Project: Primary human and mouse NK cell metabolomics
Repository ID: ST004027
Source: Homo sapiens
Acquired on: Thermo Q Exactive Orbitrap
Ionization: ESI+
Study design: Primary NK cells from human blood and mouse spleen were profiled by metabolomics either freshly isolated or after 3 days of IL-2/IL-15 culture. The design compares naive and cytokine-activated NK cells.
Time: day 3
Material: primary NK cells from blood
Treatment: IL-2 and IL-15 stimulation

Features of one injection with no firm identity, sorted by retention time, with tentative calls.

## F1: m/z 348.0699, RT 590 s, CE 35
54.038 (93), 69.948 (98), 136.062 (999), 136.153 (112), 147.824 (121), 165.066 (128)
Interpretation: C10H15N5O7P+; most likely C10H14N5O7P as [M+H]+. No structure assigned. Estimated probability 0.70.
Annotated peaks: 165.066 C8H9N2O2+
Candidates for C10H14N5O7P [M+H]+, with the chance of each: 0.28 2'-Adenylic acid, Nc1ncnc2c1ncn2C1OC(CO)C(O)C1OP(=O)(O)O | 0.04 3'-AMP, Nc1ncnc2c1ncn2C1OC(CO)C(OP(=O)(O)O)C1O | 0.04 adenosine 5'-monophosphate, Nc1ncnc2c1ncn2C1OC(COP(=O)(O)O)C(O)C1O | 0.64 other

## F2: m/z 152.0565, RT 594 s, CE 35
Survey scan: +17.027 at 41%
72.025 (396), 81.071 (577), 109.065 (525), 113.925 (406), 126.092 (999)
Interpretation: Tentative composition C5H6N5O+. Some main peaks are unassigned, so the spectrum may be mixed.

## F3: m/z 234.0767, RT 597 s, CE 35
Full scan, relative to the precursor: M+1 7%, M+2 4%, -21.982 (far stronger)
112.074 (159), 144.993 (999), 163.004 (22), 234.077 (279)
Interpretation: C7H17NNaO4S+; most likely C7H17NO4S as [M+Na]+. No structure assigned. Class: Organic sulfonic acids and derivatives. Estimated probability 0.88.
Annotated peaks: 112.074 C4H11NNaO+ | 144.993 C3H6NaO3S+ (C4H11NO lost) | 234.077 C7H17NNaO4S+ (precursor)
Candidates for C7H17NO4S [M+Na]+, with the chance of each: 0.33 C[N+](C)(CCO)CCCS(=O)(=O)[O-] | 0.67 other

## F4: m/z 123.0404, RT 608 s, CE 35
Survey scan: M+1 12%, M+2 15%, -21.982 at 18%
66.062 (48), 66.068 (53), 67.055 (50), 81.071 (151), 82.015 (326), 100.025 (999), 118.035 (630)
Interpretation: Likely magnesium adduct ion: MgC4H7N2O+. Estimated probability 0.92.

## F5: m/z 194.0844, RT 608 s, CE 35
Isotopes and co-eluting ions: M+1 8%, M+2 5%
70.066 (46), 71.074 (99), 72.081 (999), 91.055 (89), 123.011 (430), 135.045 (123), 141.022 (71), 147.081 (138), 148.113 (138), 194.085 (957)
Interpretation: Tentatively 3-[2-hydroxypropyl(methyl)amino]propane-1-sulfonic acid, CC(O)CN(C)CCCS(=O)(=O)O or a related isomer (C7H17NO4S, [M+H-H2O]+). Estimated probability 0.50.
Annotated peaks: 70.066 C4H8N+ | 72.081 C4H10N+ | 91.055 C7H7+ | 123.011 C3H7O3S+ (C4H9N lost) | 194.085 C7H16NO3S+ (precursor)
Candidates for C7H17NO4S [M+H-H2O]+, with the chance of each: 0.27 3-[2-hydroxypropyl(methyl)amino]propane-1-sulfonic acid, CC(O)CN(C)CCCS(=O)(=O)O | 0.03 C[N+](C)(CCO)CCCS(=O)(=O)[O-] | 0.70 other

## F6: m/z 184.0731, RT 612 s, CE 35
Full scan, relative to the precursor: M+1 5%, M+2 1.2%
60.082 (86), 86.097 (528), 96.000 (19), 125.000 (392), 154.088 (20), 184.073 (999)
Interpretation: [M]+ of C5H15NO4P, probably Phosphocholine, C[N+](C)(C)CCOP(=O)([O-])O. Estimated probability 0.71.
Annotated peaks: 60.082 C3H10N+ protonated trimethylamine | 86.097 C5H12N+ (H3PO4 lost) | 125.000 C2H6O4P+ (C3H9N lost) | 184.073 C5H15NO4P+ (precursor)
Candidates for C5H14NO4P [M]+, with the chance of each: 0.71 Phosphocholine, C[N+](C)(C)CCOP(=O)([O-])O | 0.29 other

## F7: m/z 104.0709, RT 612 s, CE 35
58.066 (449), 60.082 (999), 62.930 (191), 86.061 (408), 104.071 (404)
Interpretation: C4H10NO2+; most likely C4H9NO2 as [M+H]+. No structure assigned. Estimated probability 0.73. The spectrum may be mixed.
Annotated peaks: 58.066 C3H8N+ (CH2O2 lost) | 60.082 C3H10N+ (CO2 lost) | 86.061 C4H8NO+ (H2O lost) | 104.071 C4H10NO2+ (precursor)
Candidates, with the chance of each: 0.11 4-(aminomethyl)oxetan-2-ol, NCC1CC(O)O1 as [M+H]+ | 0.05 gamma-Butyrolactone, O=C1CCCO1 as [M+NH4]+ | 0.04 1-amino-1-hydroxybutan-2-one, CCC(=O)C(N)O as [M+H]+ | 0.04 propylcarbamic acid, CCCNC(=O)O as [M+H]+ | 0.76 other

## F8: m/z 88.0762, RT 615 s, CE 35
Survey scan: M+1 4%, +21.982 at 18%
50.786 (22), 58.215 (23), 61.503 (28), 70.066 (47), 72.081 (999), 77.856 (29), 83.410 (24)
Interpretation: Composition C4H10NO+; not identified further.

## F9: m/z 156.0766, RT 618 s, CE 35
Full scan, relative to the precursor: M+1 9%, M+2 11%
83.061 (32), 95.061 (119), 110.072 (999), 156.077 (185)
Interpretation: [M+H]+ of C6H9N3O2; probably histidine, NC(Cc1c[nH]cn1)C(=O)O or a near isomer. Class: Carboxylic acids and derivatives. Estimated probability 0.78.
Annotated peaks: 95.061 C5H7N2+ (CH3NO2 lost) | 110.072 C5H8N3+ (CH2O2 lost) | 156.077 C6H10N3O2+ (precursor)
Candidates for C6H9N3O2 [M+H]+, with the chance of each: 0.45 histidine, NC(Cc1c[nH]cn1)C(=O)O | 0.55 other

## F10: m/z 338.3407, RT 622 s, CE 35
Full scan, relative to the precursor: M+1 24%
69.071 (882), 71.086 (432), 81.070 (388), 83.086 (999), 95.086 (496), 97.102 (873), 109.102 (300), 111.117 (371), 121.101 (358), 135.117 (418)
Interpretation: C22H44NO+; most likely C22H43NO as [M+H]+. No structure assigned. Class: Fatty Acyls. Estimated probability 0.95.
Annotated peaks: 69.071 C5H9+ | 71.086 C5H11+ | 81.070 C6H9+ | 83.086 C6H11+ | 95.086 C7H11+ | 97.102 C7H13+ | 109.102 C8H13+ | 111.117 C8H15+ | 121.101 C9H13+ | 135.117 C10H15+

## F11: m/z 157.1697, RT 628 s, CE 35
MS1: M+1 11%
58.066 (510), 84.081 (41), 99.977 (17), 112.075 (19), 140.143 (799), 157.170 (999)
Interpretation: Tentatively 4-Amino-2,2,6,6-tetramethylpyridine, CC1(C)CC(N)CC(C)(C)N1 (C9H20N2, [M+H]+). Class: Piperidines. Estimated probability 0.65.
Annotated peaks: 58.066 C3H8N+ (C6H13N lost) | 84.081 C5H10N+ (C4H11N lost) | 140.143 C9H18N+ (NH3 lost) | 157.170 C9H21N2+ (precursor)
Candidates for C9H20N2 [M+H]+, with the chance of each: 0.65 4-Amino-2,2,6,6-tetramethylpyridine, CC1(C)CC(N)CC(C)(C)N1 | 0.35 other

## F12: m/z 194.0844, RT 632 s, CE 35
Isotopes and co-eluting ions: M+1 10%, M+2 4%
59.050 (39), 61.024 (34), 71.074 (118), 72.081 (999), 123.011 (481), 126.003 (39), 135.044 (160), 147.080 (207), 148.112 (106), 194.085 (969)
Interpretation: Tentatively 3-[2-hydroxypropyl(methyl)amino]propane-1-sulfonic acid, CC(O)CN(C)CCCS(=O)(=O)O or a related isomer (C7H17NO4S, [M+H-H2O]+). Estimated probability 0.50.
Annotated peaks: 72.081 C4H10N+ | 123.011 C3H7O3S+ (C4H9N lost) | 194.085 C7H16NO3S+ (precursor)
Candidates for C7H17NO4S [M+H-H2O]+, with the chance of each: 0.27 3-[2-hydroxypropyl(methyl)amino]propane-1-sulfonic acid, CC(O)CN(C)CCCS(=O)(=O)O | 0.03 C[N+](C)(CCO)CCCS(=O)(=O)[O-] | 0.70 other

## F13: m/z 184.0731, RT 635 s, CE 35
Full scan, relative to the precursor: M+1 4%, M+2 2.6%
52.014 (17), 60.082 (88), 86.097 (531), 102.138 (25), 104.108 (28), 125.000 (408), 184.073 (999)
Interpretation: [M]+ of C5H15NO4P, probably Phosphocholine, C[N+](C)(C)CCOP(=O)([O-])O. Estimated probability 0.71.
Annotated peaks: 60.082 C3H10N+ protonated trimethylamine | 86.097 C5H12N+ (H3PO4 lost) | 104.108 C5H14NO+ choline | 125.000 C2H6O4P+ (C3H9N lost) | 184.073 C5H15NO4P+ (precursor)
Candidates for C5H14NO4P [M]+, with the chance of each: 0.71 Phosphocholine, C[N+](C)(C)CCOP(=O)([O-])O | 0.29 other

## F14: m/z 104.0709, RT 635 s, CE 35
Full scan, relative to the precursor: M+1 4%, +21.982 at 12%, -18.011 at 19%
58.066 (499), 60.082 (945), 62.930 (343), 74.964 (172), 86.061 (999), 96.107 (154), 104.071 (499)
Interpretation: [M+H]+ of C4H9NO2; probably 3-aminoisobutanoic acid, CC(CN)C(=O)O or a near isomer. Class: Carboxylic acids and derivatives. Estimated probability 0.81.
Annotated peaks: 58.066 C3H8N+ (CH2O2 lost) | 60.082 C3H10N+ (CO2 lost) | 86.061 C4H8NO+ (H2O lost) | 104.071 C4H10NO2+ (precursor)
Candidates for C4H9NO2 [M+H]+, with the chance of each: 0.35 3-aminoisobutanoic acid, CC(CN)C(=O)O | 0.65 other

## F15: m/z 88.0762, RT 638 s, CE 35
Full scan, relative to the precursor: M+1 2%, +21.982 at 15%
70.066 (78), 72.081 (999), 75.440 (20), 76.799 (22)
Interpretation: Composition C4H10NO+; not identified further. A better scan would help confirm this.

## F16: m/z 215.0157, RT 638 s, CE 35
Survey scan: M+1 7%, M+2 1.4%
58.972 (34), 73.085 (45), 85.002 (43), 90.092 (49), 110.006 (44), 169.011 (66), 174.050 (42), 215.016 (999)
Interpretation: Tentative composition C6H8NaO7+.

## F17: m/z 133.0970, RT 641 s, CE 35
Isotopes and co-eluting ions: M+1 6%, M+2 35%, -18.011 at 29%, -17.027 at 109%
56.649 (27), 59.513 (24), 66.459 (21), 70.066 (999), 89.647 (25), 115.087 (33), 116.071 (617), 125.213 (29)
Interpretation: [M+H]+ of C5H12N2O2, probably Ornithine, NCCCC(N)C(=O)O. Class: Carboxylic acids and derivatives. Estimated probability 0.83.
Annotated peaks: 70.066 C4H8N+ (CH5NO2 lost) | 116.071 C5H10NO2+ (NH3 lost)
Candidates for C5H12N2O2 [M+H]+, with the chance of each: 0.83 Ornithine, NCCCC(N)C(=O)O | 0.17 other

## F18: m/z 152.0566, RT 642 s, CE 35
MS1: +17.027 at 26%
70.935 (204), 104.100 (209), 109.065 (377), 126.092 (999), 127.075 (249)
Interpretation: Tentative composition C5H6N5O+. Some main peaks are unassigned, so the spectrum may be mixed.

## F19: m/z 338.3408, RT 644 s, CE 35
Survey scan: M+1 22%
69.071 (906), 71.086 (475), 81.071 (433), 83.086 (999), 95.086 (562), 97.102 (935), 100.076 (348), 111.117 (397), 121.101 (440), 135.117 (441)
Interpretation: C22H44NO+; most likely C22H43NO as [M+H]+. No structure assigned. Class: Fatty Acyls. Estimated probability 0.94.
Annotated peaks: 69.071 C5H9+ | 71.086 C5H11+ | 81.071 C6H9+ | 83.086 C6H11+ | 95.086 C7H11+ | 97.102 C7H13+ | 100.076 C5H10NO+ | 111.117 C8H15+ | 121.101 C9H13+ | 135.117 C10H15+

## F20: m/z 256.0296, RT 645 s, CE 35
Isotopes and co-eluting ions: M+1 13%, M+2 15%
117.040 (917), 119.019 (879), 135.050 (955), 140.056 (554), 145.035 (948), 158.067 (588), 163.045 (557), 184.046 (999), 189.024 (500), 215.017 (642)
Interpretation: Formula: undetermined. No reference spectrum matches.

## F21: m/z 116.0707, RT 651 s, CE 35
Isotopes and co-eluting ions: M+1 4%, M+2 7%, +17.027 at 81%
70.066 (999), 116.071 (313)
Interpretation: Tentatively Proline, O=C(O)C1CCCN1 (C5H9NO2, [M+H]+). Class: Carboxylic acids and derivatives. Estimated probability 0.61.
Annotated peaks: 70.066 C4H8N+ (CH2O2 lost) | 116.071 C5H10NO2+ (precursor)
Candidates for C5H9NO2 [M+H]+, with the chance of each: 0.61 Proline, O=C(O)C1CCCN1 | 0.39 other

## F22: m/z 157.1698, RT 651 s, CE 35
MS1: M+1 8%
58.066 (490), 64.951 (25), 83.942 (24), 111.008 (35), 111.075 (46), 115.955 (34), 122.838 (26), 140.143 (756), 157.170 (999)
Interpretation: Tentatively 4-Amino-2,2,6,6-tetramethylpyridine, CC1(C)CC(N)CC(C)(C)N1 (C9H20N2, [M+H]+). Class: Piperidines. Estimated probability 0.64.
Annotated peaks: 58.066 C3H8N+ (C6H13N lost) | 140.143 C9H18N+ (NH3 lost) | 157.170 C9H21N2+ (precursor)
Candidates for C9H20N2 [M+H]+, with the chance of each: 0.64 4-Amino-2,2,6,6-tetramethylpyridine, CC1(C)CC(N)CC(C)(C)N1 | 0.36 other

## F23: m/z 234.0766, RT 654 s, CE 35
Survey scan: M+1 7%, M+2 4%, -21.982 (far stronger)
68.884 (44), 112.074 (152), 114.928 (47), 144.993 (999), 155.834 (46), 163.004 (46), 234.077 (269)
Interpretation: Tentatively C[N+](C)(CCO)CCCS(=O)(=O)[O-] (C7H17NO4S, [M+Na]+). Class: Organic sulfonic acids and derivatives. Estimated probability 0.51.
Annotated peaks: 112.074 C4H11NNaO+ | 144.993 C3H6NaO3S+ (C4H11NO lost) | 163.004 C3H8NaO4S+ (C4H9N lost) | 234.077 C7H17NNaO4S+ (precursor)
Candidates for C7H17NO4S [M+Na]+, with the chance of each: 0.51 C[N+](C)(CCO)CCCS(=O)(=O)[O-] | 0.49 other

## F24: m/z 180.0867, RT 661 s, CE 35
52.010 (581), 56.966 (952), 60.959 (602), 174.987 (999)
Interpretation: Tentative composition C6H14NO5+. Some main peaks are unassigned, so the spectrum may be mixed. The spectrum may be mixed.

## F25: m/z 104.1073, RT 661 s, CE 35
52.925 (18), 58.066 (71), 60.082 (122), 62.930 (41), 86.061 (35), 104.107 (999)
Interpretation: Tentatively Choline, C[N+](C)(C)CCO or a related isomer (C5H14NO, [M]+). Class: Organonitrogen compounds. Estimated probability 0.57. The spectrum may be mixed.
Annotated peaks: 58.066 C3H8N+ (C2H6O lost) | 60.082 C3H10N+ (C2H4O lost) | 104.107 C5H14NO+ (precursor)
Candidates for C5H14NO [M]+, with the chance of each: 0.49 Choline, C[N+](C)(C)CCO | 0.51 other

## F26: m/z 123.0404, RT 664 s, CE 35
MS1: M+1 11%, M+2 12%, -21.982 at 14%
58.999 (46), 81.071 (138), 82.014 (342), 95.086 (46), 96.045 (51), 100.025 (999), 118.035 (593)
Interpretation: Likely magnesium adduct ion: MgC4H7N2O+. Estimated probability 0.92.

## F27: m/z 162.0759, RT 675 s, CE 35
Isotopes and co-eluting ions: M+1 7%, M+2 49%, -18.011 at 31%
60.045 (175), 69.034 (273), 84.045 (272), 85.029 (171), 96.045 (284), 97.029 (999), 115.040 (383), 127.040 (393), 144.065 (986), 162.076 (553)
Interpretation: Tentatively Glucosamine, NC1C(O)OC(CO)C(O)C1O or a related isomer (C6H13NO5, [M+H-H2O]+). Estimated probability 0.64.
Annotated peaks: 60.045 C2H6NO+ | 69.034 C4H5O+ (C2H7NO3 lost) | 84.045 C4H6NO+ (C2H6O3 lost) | 85.029 C4H5O2+ (C2H7NO2 lost) | 96.045 C5H6NO+ (CH6O3 lost) | 97.029 C5H5O2+ (CH7NO2 lost) | 115.040 C5H7O3+ (CH5NO lost) | 127.040 C6H7O3+ (H2O + NH3 lost) | 144.065 C6H10NO3+ (H2O lost) | 162.076 C6H12NO4+ (precursor)
Candidates for C6H13NO5 [M+H-H2O]+, with the chance of each: 0.18 Glucosamine, NC1C(O)OC(CO)C(O)C1O | 0.15 1-amino-3,4,5,6-tetrahydroxyhexan-2-one, NCC(=O)C(O)C(O)C(O)CO | 0.09 3-amino-3-deoxy-glucopyranose, NC1C(O)C(O)OC(CO)C1O | 0.06 2-amino-3,4,5,6-tetrahydroxyhexanal, NC(C=O)C(O)C(O)C(O)CO | 0.04 4-amino-2-(hydroxymethyl)oxane-2,3,5-triol, NC1C(O)COC(O)(CO)C1O | 0.48 other

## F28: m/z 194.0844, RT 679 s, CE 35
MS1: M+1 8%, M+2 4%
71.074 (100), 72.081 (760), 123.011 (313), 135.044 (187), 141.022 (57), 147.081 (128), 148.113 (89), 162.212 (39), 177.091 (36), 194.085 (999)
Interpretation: Tentatively 3-[2-hydroxypropyl(methyl)amino]propane-1-sulfonic acid, CC(O)CN(C)CCCS(=O)(=O)O or a related isomer (C7H17NO4S, [M+H-H2O]+). Estimated probability 0.50.
Annotated peaks: 72.081 C4H10N+ | 123.011 C3H7O3S+ (C4H9N lost) | 194.085 C7H16NO3S+ (precursor)
Candidates for C7H17NO4S [M+H-H2O]+, with the chance of each: 0.27 3-[2-hydroxypropyl(methyl)amino]propane-1-sulfonic acid, CC(O)CN(C)CCCS(=O)(=O)O | 0.03 C[N+](C)(CCO)CCCS(=O)(=O)[O-] | 0.70 other

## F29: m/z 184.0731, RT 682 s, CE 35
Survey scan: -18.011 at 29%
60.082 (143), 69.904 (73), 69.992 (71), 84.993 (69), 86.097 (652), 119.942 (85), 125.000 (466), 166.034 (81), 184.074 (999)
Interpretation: Composition C5H15NO4P+; not identified further. Estimated probability 1.00.
Annotated peaks: 60.082 C3H10N+ | 86.097 C5H12N+ (H3PO4 lost) | 125.000 C2H6O4P+ (C3H9N lost) | 184.074 C5H15NO4P+ (precursor)
Candidates for C5H14NO4P [M]+, with the chance of each: 0.46 Phosphocholine, C[N+](C)(C)CCOP(=O)([O-])O | 0.54 other

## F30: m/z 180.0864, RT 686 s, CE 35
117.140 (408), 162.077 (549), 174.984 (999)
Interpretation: Tentative composition C6H14NO5+. Some main peaks are unassigned, so the spectrum may be mixed. The spectrum may be mixed.

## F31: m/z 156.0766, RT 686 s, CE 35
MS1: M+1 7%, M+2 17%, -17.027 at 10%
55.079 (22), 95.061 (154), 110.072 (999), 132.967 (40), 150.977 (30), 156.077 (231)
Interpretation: C6H10N3O2+; most likely C6H9N3O2 as [M+H]+. No structure assigned. Estimated probability 0.72.
Annotated peaks: 95.061 C5H7N2+ (CH3NO2 lost) | 110.072 C5H8N3+ (CH2O2 lost) | 156.077 C6H10N3O2+ (precursor)
Candidates for C6H9N3O2 [M+H]+, with the chance of each: 0.38 histidine, NC(Cc1c[nH]cn1)C(=O)O | 0.06 3-Imidazolyl-alanine, NC(Cc1ncc[nH]1)C(=O)O | 0.05 Cc1ncc(N)n1CC(=O)O (in silico) | 0.51 other

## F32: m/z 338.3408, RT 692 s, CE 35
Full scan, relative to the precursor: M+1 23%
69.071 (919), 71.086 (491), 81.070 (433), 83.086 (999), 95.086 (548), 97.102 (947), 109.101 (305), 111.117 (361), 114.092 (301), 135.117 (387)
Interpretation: C22H44NO+; most likely C22H43NO as [M+H]+. No structure assigned. Class: Fatty Acyls. Estimated probability 0.94.
Annotated peaks: 69.071 C5H9+ | 71.086 C5H11+ | 81.070 C6H9+ | 83.086 C6H11+ | 95.086 C7H11+ | 97.102 C7H13+ | 109.101 C8H13+ | 111.117 C8H15+ | 114.092 C6H12NO+ | 135.117 C10H15+

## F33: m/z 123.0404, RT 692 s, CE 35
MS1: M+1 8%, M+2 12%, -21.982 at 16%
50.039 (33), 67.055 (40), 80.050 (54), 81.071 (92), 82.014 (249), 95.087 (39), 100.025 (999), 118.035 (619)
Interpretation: Likely magnesium adduct ion: MgC4H7N2O+. Estimated probability 0.92.

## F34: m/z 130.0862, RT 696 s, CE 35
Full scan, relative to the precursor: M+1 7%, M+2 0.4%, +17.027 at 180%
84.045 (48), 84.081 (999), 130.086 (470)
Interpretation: Tentatively Pipecolic acid, O=C(O)C1CCCCN1 (C6H11NO2, [M+H]+). Class: Carboxylic acids and derivatives. Estimated probability 0.61.
Annotated peaks: 84.045 C4H6NO+ (C2H6O lost) | 84.081 C5H10N+ (CH2O2 lost) | 130.086 C6H12NO2+ (precursor)
Candidates for C6H11NO2 [M+H]+, with the chance of each: 0.61 Pipecolic acid, O=C(O)C1CCCCN1 | 0.39 other
